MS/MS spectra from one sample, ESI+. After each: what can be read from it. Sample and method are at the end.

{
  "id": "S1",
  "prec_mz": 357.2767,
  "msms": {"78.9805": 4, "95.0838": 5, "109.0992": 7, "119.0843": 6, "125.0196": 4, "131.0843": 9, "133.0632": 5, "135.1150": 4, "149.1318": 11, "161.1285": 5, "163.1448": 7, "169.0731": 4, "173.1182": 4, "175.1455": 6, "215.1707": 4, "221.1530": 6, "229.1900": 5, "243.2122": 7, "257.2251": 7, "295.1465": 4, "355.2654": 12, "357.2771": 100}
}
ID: Ion formula probably C24H37O2+. Eluted at 394 s.

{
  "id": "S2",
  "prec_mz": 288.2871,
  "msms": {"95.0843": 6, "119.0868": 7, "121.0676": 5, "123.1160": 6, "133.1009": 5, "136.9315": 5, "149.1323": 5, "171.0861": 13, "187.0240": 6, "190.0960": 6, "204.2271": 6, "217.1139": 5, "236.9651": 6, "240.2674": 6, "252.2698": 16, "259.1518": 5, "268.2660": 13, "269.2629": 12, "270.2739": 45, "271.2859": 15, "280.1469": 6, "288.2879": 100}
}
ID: Composition C17H38NO2+; not identified further. This scan alone may not settle the call. Eluted at 394 s.

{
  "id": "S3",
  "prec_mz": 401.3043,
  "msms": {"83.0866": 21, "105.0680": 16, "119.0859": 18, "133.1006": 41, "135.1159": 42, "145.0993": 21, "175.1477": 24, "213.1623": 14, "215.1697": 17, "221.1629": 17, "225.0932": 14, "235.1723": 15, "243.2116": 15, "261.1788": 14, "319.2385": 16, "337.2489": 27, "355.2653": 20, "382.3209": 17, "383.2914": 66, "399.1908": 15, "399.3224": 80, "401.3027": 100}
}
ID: Composition C26H41O3+; not identified further. Estimated probability 0.97. Eluted at 394 s.
Chance of each structure for C26H40O3 [M+H]+: Inecalcitol, CC(CC#CC(C)(C)O)C1CCC2C(=CC=C3CC(O)CC(O)C3)CCCC21C: 0.07 | CC1(C)C(O)CCC23CC24CCC2(C)C(C5COC(=O)C5)CCC2(C)C4CCC13: 0.03 | other: 0.90
Assigned peaks: 83.0866 C6H11+ | 105.0680 C8H9+ | 119.0859 C9H11+ | 133.1006 C10H13+ | 135.1159 C10H15+ | 145.0993 C11H13+ | 175.1477 C13H19+ | 213.1623 C16H21+ | 243.2116 C18H27+ | 319.2385 C24H31+ | 337.2489 C24H33O+ | 355.2653 C24H35O2+ | 383.2914 C26H39O2+ | 401.3027 C26H41O3+ (precursor)

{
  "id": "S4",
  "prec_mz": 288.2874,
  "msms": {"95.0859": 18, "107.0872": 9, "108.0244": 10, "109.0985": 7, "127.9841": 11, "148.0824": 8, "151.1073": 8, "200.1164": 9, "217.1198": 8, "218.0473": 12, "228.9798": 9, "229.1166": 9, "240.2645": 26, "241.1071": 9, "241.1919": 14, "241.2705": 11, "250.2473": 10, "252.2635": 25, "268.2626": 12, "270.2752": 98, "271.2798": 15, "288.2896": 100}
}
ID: Ion formula probably C17H38NO2+. Eluted at 395 s.

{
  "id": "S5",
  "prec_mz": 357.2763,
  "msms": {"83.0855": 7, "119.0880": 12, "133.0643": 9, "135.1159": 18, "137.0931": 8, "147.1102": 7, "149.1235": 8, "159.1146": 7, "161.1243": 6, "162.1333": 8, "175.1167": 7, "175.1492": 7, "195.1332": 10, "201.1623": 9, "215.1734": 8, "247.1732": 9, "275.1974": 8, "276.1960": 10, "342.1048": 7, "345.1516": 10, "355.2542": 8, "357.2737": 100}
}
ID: Composition C24H37O2+; not identified further. This scan alone may not settle the call. Eluted at 395 s.

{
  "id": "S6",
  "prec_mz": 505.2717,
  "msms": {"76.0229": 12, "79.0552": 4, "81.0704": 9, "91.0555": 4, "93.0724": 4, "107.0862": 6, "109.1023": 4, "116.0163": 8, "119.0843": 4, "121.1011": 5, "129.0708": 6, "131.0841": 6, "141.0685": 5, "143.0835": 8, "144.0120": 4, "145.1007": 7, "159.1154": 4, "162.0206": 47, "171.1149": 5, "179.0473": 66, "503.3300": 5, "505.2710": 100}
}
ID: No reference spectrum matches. Candidate ion formulas, none certain: C27H41N2O5S+, score 0.09. Fragments with one fitting formula: 121.1011 C9H13+, 109.1023 C8H13+, 107.0862 C8H11+, 81.0704 C6H9+, 79.0552 C6H7+. Eluted at 395 s.

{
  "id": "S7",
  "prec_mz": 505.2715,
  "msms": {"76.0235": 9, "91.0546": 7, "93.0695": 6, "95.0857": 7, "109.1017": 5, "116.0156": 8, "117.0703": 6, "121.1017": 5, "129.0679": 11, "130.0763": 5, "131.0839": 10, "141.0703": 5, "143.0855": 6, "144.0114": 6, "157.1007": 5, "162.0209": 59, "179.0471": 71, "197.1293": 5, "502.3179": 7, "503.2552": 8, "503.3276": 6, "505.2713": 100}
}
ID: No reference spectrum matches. No formula scored well. Fragments with one fitting formula: 121.1017 C9H13+, 109.1017 C8H13+, 95.0857 C7H11+. Eluted at 393 s.

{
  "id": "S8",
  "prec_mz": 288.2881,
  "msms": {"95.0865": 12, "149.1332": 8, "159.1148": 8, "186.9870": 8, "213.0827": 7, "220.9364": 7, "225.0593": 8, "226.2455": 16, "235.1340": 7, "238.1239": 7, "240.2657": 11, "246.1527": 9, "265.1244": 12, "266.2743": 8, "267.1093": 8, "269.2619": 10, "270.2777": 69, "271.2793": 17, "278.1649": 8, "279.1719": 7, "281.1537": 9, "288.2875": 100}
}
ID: Ion formula probably C17H38NO2+. Eluted at 396 s.

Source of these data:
Source: Mus musculus
Acquired on: maXis
Preparation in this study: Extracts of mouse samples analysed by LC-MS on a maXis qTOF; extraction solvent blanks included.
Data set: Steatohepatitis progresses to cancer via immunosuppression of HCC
